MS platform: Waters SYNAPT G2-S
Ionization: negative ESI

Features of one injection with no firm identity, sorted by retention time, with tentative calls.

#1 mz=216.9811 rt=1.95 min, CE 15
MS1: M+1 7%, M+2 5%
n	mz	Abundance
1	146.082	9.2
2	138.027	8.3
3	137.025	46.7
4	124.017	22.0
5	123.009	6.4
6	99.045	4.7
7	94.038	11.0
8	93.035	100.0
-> Best ion formula, uncertain: C7H5O6S-.
Chance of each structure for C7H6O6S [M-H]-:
  0.11 4-Hydroxybenzoic acid sulfate, O=C(O)c1ccc(OS(=O)(=O)O)cc1
  0.10 3-Hydroxybenzoic acid sulfate, O=C(O)c1cccc(OS(=O)(=O)O)c1
  0.79 not listed
Peak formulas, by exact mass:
  m/z 137.025 C7H5O3-
  m/z 93.035 C6H5O-

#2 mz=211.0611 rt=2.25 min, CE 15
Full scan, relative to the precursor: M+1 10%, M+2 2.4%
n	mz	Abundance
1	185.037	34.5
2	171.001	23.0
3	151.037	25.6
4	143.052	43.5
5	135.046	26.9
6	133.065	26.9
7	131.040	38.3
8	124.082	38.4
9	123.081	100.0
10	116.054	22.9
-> Best ion formula, uncertain: C10H11O5-. Much of the strong signal is not assigned to this ion.

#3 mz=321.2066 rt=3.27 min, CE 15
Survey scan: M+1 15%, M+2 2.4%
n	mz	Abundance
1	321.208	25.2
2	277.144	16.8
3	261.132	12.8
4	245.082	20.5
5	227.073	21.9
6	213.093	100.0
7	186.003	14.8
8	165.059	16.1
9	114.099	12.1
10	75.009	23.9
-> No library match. Formula: undetermined.

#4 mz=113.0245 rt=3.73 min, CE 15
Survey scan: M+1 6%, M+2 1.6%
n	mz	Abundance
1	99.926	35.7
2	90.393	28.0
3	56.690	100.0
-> Ion formula C5H5O3-; adduct and structure open. This scan alone may not settle the call. Much of the strong signal is not assigned to this ion.

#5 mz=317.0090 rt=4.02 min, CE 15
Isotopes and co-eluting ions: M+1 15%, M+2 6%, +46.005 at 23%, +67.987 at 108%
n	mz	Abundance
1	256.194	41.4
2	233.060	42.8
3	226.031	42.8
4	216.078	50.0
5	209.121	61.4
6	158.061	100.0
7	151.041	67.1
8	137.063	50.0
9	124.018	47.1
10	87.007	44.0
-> Ion formula C13H10NaO6S-; adduct and structure open. Another ion of the same compound would help confirm this. Much of the strong signal is not assigned to this ion.

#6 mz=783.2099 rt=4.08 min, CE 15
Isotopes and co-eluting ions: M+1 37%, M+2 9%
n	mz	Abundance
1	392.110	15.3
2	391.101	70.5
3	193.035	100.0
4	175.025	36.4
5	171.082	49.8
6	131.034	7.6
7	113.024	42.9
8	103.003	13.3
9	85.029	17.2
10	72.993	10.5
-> The ion at 391.101 would be the monomer if this is a proton-bound dimer. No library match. Formula: undetermined.

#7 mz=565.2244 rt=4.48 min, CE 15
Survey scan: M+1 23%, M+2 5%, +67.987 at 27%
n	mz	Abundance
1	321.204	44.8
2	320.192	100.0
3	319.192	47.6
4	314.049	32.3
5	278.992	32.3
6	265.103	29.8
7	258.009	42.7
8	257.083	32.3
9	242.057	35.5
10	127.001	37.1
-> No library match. Formula candidates: C23H37N2O14- 0.09.

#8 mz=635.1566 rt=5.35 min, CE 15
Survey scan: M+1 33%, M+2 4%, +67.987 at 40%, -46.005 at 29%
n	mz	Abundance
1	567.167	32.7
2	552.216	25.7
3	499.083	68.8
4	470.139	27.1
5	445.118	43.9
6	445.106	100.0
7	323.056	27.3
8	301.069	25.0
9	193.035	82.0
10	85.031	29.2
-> Best ion formula, uncertain: C27H32NaO16-. Another ion of the same compound would help confirm this.
Peak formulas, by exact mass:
  m/z 499.083 C22H20NaO12-
  m/z 301.069 C14H14NaO6-
  m/z 85.031 C4H5O2-
